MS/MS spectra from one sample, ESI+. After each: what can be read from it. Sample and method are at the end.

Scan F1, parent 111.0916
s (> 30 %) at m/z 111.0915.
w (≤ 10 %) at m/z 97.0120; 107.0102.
Tentative composition C6H11N2+. RT 577 s.

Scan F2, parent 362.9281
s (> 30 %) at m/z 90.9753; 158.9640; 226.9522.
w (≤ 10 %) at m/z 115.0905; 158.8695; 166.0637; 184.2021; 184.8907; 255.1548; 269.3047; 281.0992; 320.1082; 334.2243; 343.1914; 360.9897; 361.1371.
Reads as inorganic or metal-containing ion. RT 598 s.

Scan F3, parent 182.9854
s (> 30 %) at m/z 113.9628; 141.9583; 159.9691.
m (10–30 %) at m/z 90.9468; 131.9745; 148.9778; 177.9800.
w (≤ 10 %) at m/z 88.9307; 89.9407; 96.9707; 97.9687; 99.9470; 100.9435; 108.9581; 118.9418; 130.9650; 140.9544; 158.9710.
Reads as inorganic or metal-containing ion. RT 615 s.

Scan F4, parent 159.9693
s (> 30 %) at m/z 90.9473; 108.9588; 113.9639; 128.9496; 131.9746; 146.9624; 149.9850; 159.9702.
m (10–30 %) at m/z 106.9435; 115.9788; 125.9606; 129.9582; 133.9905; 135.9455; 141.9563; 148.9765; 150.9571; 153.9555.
Reads as inorganic or metal-containing ion. RT 613 s.

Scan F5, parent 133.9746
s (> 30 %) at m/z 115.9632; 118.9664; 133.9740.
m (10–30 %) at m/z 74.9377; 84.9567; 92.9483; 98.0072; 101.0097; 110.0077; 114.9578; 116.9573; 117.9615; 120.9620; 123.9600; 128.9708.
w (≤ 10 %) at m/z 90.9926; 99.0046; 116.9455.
Reads as inorganic or metal-containing ion. A better scan would help confirm this. RT 602 s.

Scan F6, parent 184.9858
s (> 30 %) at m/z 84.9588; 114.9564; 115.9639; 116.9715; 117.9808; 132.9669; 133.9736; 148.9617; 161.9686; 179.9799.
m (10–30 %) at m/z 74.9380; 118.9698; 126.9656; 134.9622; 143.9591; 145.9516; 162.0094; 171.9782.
Reads as inorganic or metal-containing ion. RT 603 s.

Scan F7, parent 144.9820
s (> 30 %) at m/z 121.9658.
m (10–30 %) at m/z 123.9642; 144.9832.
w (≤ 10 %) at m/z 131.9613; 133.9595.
Reads as inorganic or metal-containing ion. RT 600 s.

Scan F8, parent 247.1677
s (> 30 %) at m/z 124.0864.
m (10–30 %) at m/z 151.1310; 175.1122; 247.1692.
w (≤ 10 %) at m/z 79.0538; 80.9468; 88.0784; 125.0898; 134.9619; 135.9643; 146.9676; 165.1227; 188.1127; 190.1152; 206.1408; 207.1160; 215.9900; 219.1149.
The ion is C12H19N6+. A better scan would help confirm this. RT 580 s.
Fragment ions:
  206.1408: C10H16N5+ loss of C2H3N
  124.0864: C6H10N3+ loss of C6H9N3
  79.0538: C6H7+ loss of C6H12N6

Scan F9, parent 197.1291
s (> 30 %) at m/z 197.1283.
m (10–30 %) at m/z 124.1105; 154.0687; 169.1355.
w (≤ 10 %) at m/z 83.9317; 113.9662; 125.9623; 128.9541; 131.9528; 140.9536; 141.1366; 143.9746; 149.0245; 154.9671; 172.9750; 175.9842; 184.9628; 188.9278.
Tentative composition C10H17N2O2+. A better scan would help confirm this. RT 620 s.

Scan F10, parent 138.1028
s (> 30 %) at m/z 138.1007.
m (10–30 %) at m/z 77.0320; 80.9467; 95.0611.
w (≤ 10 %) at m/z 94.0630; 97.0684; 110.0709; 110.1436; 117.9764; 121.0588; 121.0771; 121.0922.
C7H12N3+; most likely C7H11N3 as [M+H]+. No structure assigned. RT 590 s.

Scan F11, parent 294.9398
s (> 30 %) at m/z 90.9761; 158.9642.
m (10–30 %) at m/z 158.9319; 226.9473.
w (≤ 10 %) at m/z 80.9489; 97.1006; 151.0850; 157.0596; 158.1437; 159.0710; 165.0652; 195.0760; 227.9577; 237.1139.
Reads as salt cluster ion (C4O4F6Na3+). RT 597 s.

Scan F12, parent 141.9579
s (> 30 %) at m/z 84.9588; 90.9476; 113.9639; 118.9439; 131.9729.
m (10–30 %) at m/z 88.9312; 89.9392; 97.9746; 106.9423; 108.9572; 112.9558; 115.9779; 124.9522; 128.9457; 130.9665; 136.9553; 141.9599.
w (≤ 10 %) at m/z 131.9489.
Reads as inorganic or metal-containing ion. RT 609 s.

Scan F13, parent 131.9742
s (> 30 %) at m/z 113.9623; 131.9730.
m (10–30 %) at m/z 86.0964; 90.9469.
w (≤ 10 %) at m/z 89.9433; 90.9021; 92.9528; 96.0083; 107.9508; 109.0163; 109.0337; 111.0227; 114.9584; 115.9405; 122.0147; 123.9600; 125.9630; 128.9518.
Reads as inorganic or metal-containing ion. RT 612 s.

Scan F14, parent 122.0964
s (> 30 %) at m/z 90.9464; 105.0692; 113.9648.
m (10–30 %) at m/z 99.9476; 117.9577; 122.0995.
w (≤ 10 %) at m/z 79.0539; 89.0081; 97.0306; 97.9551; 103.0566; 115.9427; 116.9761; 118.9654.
The ion is C8H12N+. A better scan would help confirm this. RT 616 s.

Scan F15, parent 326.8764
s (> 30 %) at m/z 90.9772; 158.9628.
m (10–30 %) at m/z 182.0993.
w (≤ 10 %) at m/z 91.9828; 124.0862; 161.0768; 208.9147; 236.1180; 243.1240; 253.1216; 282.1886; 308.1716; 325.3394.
Reads as salt cluster ion (C2H6O6Cl2Na4K+). A better scan would help confirm this. RT 595 s.

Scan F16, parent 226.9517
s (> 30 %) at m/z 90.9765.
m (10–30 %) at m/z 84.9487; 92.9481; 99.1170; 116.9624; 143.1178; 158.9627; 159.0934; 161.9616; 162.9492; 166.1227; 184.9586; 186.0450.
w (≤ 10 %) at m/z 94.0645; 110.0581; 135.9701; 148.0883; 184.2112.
Reads as salt cluster ion (C3H3O6Na4+). A better scan would help confirm this. RT 585 s.

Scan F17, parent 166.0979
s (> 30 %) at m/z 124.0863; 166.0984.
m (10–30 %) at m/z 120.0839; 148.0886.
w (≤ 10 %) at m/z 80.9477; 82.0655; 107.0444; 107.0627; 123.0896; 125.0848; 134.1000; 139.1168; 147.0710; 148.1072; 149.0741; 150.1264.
C8H12N3O+; most likely C8H11N3O as [M+H]+. No structure assigned. A better scan would help confirm this. RT 575 s.
Possible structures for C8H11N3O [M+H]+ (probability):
  N-(2,4-diaminophenyl)acetamide, CC(=O)Nc1ccc(N)cc1N 10%
  none of these 90%
Fragment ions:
  166.0984: C8H12N3O+ (precursor)
  124.0863: C6H10N3+ loss of C2H2O

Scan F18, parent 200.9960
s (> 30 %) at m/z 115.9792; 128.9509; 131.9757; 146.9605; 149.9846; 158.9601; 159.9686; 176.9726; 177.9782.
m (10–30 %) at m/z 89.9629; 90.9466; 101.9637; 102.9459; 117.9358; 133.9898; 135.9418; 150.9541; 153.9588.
Reads as inorganic or metal-containing ion. RT 616 s.

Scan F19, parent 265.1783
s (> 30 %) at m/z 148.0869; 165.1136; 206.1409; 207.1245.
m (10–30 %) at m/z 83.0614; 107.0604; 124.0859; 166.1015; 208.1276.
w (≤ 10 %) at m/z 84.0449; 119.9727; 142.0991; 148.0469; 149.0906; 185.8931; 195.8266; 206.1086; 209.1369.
No formula scored well. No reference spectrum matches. RT 601 s.

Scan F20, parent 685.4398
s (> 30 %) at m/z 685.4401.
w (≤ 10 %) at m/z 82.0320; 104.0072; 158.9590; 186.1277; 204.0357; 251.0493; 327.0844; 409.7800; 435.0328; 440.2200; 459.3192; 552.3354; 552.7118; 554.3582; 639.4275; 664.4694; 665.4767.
Tentative composition C42H63NaO4P+. Another ion of the same compound would help confirm this. RT 591 s.

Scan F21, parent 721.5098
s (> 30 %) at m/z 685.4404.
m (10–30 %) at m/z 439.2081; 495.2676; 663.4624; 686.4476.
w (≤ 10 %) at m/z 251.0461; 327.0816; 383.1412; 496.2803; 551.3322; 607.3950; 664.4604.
Tentative composition C44H70N2O4P+. Another ion of the same compound would help confirm this. Much of the strong signal is not assigned to this ion. RT 593 s.

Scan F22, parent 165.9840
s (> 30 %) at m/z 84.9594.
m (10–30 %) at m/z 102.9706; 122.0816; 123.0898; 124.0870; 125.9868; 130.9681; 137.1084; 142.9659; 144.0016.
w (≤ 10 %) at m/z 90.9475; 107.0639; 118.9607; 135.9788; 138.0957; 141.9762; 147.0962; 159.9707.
No formula scored well. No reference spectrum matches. RT 623 s.

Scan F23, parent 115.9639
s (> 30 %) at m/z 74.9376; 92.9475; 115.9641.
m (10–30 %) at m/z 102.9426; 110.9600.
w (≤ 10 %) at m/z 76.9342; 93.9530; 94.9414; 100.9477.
Reads as inorganic or metal-containing ion. RT 602 s.

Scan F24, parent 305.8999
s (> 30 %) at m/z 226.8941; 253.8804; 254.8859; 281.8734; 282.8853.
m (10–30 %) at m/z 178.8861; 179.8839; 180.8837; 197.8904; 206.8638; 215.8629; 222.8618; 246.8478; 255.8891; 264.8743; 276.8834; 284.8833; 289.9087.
Reads as inorganic or metal-containing ion. A better scan would help confirm this. RT 613 s.

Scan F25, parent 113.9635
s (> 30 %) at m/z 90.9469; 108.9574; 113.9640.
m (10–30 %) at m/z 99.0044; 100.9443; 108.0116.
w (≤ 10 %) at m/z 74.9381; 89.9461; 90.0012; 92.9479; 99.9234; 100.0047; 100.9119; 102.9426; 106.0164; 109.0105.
Reads as inorganic or metal-containing ion. RT 604 s.

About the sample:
Study organism: Escherichia coli
MS platform: maXis 4G
Study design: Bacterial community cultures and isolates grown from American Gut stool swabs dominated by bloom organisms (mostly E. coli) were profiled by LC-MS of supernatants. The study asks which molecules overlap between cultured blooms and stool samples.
Material: culture supernatant
Extract: solid-phase extraction, methanol eluate
Medium: tryptic soy broth
Title: AMG Bloom Attack
Tags: bacteria, cultures, bloom
